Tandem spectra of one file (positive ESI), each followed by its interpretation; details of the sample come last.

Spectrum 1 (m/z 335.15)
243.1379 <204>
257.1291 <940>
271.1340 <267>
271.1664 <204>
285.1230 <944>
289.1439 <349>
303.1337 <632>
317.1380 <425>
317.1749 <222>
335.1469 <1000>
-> Unassigned. Retention time: 355 s.

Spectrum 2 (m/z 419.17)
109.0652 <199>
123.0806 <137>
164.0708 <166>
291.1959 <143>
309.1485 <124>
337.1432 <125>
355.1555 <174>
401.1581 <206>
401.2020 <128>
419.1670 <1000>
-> By mass alone: 123.0806 C8H11O+, 109.0652 C7H9O+. Retention time: 355 s.

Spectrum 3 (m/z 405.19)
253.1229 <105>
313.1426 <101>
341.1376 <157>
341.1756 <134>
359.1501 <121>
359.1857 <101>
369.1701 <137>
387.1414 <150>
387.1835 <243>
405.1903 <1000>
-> Unknown. Retention time: 357 s.

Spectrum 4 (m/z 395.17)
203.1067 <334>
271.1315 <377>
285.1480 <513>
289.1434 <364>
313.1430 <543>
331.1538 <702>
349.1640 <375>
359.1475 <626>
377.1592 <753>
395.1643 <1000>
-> Not annotated. Retention time: 357 s.

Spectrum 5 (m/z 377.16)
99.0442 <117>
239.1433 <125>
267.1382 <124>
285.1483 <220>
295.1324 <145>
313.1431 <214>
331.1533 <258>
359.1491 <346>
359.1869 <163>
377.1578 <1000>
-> By mass alone: 99.0442 C5H7O2+. Retention time: 358 s.

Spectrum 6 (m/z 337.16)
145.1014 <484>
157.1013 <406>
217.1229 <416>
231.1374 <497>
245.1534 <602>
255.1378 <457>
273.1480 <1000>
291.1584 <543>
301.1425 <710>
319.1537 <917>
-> Probably not a sample metabolite as such: calcium adduct ion, CaC13H31NO4S+. Retention time: 361 s.

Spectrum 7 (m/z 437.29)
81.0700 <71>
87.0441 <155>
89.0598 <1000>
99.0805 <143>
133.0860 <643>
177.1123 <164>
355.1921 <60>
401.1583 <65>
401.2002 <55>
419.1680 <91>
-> By mass alone: 133.0860 C6H13O3+, 99.0805 C6H11O+, 89.0598 C4H9O2+, 87.0441 C4H7O2+, 81.0700 C6H9+. Often a marker: 133.0860 (polyethylene glycol unit), 89.0598 (polyethylene glycol unit); isomers are possible. Retention time: 361 s.

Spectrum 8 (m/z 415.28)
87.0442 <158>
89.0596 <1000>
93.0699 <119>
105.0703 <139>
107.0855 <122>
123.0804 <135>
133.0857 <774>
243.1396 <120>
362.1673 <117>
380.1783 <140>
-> By mass alone: 133.0857 C6H13O3+, 123.0804 C8H11O+, 107.0855 C8H11+, 105.0703 C8H9+, 93.0699 C7H9+, 89.0596 C4H9O2+, 87.0442 C4H7O2+. Often a marker: 133.0857 (polyethylene glycol unit), 89.0596 (polyethylene glycol unit); isomers are possible. Retention time: 362 s.

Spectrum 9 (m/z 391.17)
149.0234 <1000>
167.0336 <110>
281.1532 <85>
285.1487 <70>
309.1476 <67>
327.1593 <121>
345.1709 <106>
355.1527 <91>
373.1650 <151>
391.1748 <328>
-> Probably not a sample metabolite as such: calcium adduct ion, CaC16H33NO5S+. Retention time: 362 s.

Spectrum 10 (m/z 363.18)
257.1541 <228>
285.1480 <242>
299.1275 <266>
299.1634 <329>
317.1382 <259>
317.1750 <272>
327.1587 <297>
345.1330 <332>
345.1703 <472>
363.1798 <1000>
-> No confident match or formula. Retention time: 362 s.

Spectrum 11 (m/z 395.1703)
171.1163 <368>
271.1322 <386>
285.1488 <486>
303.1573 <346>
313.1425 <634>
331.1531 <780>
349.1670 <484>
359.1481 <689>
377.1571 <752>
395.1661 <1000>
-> By mass alone: 171.1163 C13H15+. Retention time: 363 s.

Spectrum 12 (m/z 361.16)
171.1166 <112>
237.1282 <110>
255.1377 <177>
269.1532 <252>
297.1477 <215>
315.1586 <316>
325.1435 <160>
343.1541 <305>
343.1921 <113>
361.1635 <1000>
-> By mass alone: 171.1166 C13H15+. Retention time: 363 s.

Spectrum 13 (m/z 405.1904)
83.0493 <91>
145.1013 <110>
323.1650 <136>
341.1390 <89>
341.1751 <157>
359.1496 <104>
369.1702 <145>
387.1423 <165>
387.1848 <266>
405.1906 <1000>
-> By mass alone: 145.1013 C11H13+, 83.0493 C5H7O+. Retention time: 363 s.

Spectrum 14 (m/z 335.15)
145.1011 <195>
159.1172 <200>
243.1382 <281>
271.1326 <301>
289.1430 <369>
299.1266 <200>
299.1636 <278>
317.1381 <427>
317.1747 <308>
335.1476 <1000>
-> By mass alone: 159.1172 C12H15+, 145.1011 C11H13+. Retention time: 364 s.

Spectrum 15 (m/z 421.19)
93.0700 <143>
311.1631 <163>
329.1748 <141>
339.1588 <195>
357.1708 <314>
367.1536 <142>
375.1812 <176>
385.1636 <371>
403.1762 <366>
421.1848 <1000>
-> By mass alone: 93.0700 C7H9+. Retention time: 368 s.

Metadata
Source given for the study: environmental samples
Mass spectrometer: Q Exactive
Preparation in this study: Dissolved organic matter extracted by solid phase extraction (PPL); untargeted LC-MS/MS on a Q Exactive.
Setting: coral reef incubation experiment
Extract: solid phase extraction PPL
Material: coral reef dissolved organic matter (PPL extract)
Title: Coral reef DOM - REACTOME Hawaii 2017
